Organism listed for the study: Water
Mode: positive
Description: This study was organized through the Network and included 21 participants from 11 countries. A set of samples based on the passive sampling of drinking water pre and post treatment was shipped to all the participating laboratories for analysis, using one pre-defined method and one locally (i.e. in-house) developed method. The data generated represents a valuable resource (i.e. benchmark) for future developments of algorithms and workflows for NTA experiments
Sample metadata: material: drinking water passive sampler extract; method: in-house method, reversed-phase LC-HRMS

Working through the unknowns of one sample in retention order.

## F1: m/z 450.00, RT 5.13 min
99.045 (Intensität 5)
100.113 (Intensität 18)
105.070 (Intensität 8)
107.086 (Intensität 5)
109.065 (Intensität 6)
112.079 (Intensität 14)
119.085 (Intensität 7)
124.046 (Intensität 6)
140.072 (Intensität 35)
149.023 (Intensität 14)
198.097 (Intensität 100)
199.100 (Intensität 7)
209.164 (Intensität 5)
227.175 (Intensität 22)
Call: Small ions: 119.085 C9H11+, 109.065 C7H9O+, 107.086 C8H11+, 105.070 C8H9+, 100.113 C6H14N+.

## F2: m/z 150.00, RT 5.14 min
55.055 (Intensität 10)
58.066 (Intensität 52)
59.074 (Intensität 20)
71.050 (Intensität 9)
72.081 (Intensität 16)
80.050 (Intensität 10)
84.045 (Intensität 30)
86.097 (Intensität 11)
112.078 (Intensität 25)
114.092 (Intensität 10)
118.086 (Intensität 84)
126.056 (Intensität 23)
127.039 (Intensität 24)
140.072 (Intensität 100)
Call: Unassigned.

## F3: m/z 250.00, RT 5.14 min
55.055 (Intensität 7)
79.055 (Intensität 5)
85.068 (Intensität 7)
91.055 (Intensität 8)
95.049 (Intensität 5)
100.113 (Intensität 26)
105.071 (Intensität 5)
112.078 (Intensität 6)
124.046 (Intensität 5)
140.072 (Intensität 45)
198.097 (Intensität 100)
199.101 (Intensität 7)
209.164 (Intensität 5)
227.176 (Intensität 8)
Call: Small ions: 95.049 C6H7O+.
